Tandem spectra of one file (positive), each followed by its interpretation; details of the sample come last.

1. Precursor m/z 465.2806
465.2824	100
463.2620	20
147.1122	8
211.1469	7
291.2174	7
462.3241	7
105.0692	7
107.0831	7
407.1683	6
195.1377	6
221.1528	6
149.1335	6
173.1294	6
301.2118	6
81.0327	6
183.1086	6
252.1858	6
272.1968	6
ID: By mass alone: 105.0692 C8H9+, 81.0327 C5H5O+. No formula scored well. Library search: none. Eluted at 5.1 min.

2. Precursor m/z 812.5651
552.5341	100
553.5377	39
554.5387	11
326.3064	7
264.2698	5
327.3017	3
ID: Ion C41H83NO12P+, likely [M+H]+ of C41H82NO12P; structure open. Eluted at 8.5 min.

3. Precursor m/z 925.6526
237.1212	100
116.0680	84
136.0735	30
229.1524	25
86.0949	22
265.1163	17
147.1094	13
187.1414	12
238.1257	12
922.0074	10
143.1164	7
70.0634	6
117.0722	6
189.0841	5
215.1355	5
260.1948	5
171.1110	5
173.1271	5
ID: By mass alone: 143.1164 C7H15N2O+, 86.0949 C5H12N+, 70.0634 C4H8N+. Possible markers: 86.0949 (leucine or isoleucine immonium). No formula scored well. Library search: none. Eluted at 4.8 min.

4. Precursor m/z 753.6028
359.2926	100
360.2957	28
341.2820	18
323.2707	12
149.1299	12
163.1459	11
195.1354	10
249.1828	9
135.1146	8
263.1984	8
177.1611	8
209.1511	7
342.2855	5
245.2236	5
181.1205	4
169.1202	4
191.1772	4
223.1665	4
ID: Ion formula C48H81O6+; adduct and structure open. Eluted at 6.8 min.

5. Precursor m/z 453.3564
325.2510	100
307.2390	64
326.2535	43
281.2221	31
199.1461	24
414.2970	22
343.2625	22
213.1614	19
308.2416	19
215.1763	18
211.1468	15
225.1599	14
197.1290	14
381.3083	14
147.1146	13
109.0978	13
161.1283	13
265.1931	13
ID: Tentative composition C27H49O5+. A better scan would help confirm this. Some main peaks are unassigned, so the spectrum may be mixed. Eluted at 5.3 min.

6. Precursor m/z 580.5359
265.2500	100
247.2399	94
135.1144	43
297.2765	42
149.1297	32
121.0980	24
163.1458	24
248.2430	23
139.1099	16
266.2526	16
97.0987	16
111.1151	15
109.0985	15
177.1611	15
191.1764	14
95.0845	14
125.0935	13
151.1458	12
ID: By mass alone: 163.1458 C12H19+, 151.1458 C11H19+, 135.1144 C10H15+, 111.1151 C8H15+, 95.0845 C7H11+. No formula scored well. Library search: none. Eluted at 10.4 min.

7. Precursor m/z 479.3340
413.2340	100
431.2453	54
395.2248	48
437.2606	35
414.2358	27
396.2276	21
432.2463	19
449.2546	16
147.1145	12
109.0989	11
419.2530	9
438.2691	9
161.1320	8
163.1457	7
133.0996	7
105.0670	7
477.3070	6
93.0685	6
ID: By mass alone: 163.1457 C12H19+, 147.1145 C11H15+, 133.0996 C10H13+, 93.0685 C7H9+. No formula scored well. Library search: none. Eluted at 5.5 min.

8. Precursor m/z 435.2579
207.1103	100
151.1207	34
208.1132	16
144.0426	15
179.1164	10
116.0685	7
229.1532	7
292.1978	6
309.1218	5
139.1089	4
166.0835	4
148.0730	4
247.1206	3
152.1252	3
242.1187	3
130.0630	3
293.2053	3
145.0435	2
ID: By mass alone: 151.1207 C9H15N2+, 116.0685 C5H10NO2+. Tentative formulas, best first: C22H35N4O5+ 0.10. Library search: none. Eluted at 4.5 min.

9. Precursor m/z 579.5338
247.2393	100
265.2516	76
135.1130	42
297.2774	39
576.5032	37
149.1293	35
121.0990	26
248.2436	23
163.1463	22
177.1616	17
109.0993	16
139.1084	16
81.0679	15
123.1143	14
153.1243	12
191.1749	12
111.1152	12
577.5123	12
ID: By mass alone: 163.1463 C12H19+, 121.0990 C9H13+, 111.1152 C8H15+, 109.0993 C8H13+. No formula scored well. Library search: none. Eluted at 10.5 min.

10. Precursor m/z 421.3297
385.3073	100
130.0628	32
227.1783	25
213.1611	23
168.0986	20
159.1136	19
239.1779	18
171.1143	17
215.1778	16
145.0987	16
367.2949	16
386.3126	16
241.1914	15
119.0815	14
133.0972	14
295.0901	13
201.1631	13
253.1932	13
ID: Ion formula C26H45O4+; adduct and structure open. Eluted at 5.1 min.

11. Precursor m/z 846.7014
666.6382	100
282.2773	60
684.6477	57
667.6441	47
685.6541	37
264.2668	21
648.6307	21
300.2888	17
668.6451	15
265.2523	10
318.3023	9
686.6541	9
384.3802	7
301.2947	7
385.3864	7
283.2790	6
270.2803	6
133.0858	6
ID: Tentative composition C48H96NO10+. The call may need more than this one scan. Eluted at 8.5 min.

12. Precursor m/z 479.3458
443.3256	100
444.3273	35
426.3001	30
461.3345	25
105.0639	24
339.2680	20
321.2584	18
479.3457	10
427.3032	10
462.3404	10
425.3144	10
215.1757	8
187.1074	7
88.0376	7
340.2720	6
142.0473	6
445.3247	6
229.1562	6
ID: Ion C27H47N2O5+, likely [M+H]+ of C27H46N2O5; structure open. Eluted at 4.7 min.

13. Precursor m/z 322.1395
188.0444	100	C12H7NNa+
235.0389	41
160.0497	39	C10H8O2+•
159.0423	31	C10H7O2+
169.0306	28
220.0157	27
131.0471	24	C9H7O+
187.0359	22	C11H7O3+
320.1285	18
135.0416	15	C8H7O2+
161.0560	14
107.0477	9	C7H7O+
189.0330	9
189.0530	9	C11H9O3+
151.0963	7
84.0793	7	C5H10N+
207.0494	7
103.0518	6
ID: Tentative composition C18H21NNaO3+. Eluted at 4.8 min.
Candidates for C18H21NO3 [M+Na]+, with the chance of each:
  Hydrocodone, COc1ccc2c3c1OC1C(=O)CCC4C(C2)N(C)CCC314 0.07
  Codeine, COc1ccc2c3c1OC1C(O)C=CC4C(C2)N(C)CCC341 0.04
  other 0.89

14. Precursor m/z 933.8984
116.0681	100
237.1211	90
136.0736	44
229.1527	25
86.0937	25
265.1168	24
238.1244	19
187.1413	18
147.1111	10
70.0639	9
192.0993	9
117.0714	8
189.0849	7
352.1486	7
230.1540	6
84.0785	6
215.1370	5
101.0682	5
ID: By mass alone: 147.1111 C6H15N2O2+, 70.0639 C4H8N+. No formula scored well. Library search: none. Eluted at 4.9 min.

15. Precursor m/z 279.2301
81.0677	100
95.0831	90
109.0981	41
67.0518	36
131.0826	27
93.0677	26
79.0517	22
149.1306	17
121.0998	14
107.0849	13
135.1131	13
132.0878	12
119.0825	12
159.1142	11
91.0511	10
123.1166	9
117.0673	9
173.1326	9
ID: Tentative composition C18H31O2+. A better scan would help confirm this. Some main peaks are unassigned, so the spectrum may be mixed. Eluted at 6.4 min.

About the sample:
Sample origin: Homo sapiens
MS platform: maXis
Preparation in this study: Feces extracted in 50% MeOH with sulfamethazine, diluted 10x, C18 reversed-phase UHPLC on a Bruker maXis Impact QTOF.
Run details: material: feces; extract: 50% methanol; clinical group: HIV infection with opioid and methamphetamine addiction; method: C18 RP-UHPLC, Bruker maXis Impact; treatment: no buffer
Data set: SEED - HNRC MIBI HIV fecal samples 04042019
Tags: CMI, SEED, HIV, fecal, Human
Repository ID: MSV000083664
